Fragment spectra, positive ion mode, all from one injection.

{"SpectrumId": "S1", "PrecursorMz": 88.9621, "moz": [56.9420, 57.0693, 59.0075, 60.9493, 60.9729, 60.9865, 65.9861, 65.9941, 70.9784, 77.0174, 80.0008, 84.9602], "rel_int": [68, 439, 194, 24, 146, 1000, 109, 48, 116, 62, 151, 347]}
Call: Reads as inorganic or metal-containing ion. Estimated probability 0.80. RT 6.6 min.

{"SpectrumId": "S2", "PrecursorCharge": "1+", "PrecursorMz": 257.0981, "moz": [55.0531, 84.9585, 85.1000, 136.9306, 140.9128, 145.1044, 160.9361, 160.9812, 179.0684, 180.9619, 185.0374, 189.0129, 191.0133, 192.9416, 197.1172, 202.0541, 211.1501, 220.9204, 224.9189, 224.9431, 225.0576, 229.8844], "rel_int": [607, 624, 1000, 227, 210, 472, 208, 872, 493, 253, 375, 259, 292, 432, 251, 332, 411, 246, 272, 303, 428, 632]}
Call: No confident match or formula. RT 6.7 min.

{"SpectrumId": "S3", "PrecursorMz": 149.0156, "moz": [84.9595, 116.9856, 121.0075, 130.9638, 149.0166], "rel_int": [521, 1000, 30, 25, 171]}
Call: Reads as inorganic or metal-containing ion. Estimated probability 0.80. RT 6.9 min.

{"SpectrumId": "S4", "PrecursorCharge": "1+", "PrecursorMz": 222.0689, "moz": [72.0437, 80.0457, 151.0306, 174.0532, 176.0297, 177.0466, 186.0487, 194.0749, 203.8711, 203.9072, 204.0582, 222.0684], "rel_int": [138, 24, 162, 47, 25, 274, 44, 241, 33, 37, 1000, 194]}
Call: C10H12N3OS+; most likely C10H11N3OS as [M+H]+. No structure assigned. Estimated probability 0.72. RT 6.9 min.
Peaks:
- 222.0684 C10H12N3OS+ (precursor)
- 204.0582 C10H10N3S+ (loss of H2O)
- 194.0749 C9H12N3S+ (loss of CO)
- 177.0466 C9H9N2S+ (loss of CH3NO)
- 72.0437 C3H6NO+

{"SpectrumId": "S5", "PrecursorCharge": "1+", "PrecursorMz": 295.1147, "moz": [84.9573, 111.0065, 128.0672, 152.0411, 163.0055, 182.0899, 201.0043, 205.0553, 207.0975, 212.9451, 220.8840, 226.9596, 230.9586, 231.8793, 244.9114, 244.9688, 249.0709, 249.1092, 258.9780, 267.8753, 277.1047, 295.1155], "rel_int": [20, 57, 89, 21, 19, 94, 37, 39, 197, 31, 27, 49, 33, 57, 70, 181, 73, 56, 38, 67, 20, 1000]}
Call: Mass differences fit H2O to 277.1047, CH2O2 to 249.1092. RT 7.0 min.

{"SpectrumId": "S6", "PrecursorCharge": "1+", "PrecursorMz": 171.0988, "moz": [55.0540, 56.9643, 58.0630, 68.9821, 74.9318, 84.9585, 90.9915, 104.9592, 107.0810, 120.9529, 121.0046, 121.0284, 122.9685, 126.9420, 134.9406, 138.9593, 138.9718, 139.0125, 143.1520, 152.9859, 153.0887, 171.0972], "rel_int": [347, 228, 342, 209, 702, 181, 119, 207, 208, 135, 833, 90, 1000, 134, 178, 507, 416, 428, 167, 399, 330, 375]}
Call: Mass differences fit H2O to 153.0887. RT 7.1 min.

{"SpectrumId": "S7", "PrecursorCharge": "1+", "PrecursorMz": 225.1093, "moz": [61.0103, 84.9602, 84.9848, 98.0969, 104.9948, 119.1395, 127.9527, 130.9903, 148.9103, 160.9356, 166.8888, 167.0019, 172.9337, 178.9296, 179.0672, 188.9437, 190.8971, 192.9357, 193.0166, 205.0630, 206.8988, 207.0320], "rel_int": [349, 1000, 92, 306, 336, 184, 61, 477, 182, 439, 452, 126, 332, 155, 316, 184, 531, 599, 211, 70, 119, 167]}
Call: Mass differences fit C2H6O to 179.0672. RT 7.1 min.

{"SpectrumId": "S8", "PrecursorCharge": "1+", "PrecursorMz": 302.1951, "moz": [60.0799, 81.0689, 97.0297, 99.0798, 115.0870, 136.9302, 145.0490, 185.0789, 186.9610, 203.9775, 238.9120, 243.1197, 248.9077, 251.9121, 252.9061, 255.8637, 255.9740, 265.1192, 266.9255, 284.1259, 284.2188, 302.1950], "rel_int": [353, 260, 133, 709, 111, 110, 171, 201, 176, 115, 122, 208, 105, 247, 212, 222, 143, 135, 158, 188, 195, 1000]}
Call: C15H28NO5+; most likely C15H27NO5 as [M+H]+. No structure assigned. RT 7.2 min.

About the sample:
Species: Mus musculus
Instrument: 6545 Q-TOF LC/MS
Treatment: sham (no EV treatment)
Material: bronchoalveolar lavage fluid
Extract: chloroform-methanol-water (1:3:1)
Latitude and longitude as deposited: 40.00 N, 83.02 W
Health: ARDS model
Title: Metadata upload MSV000089900 -GNPS - Untargeted metabolomics of mice BALF (treatment of ARDS with engineered EVs) (POSITIVE mode)
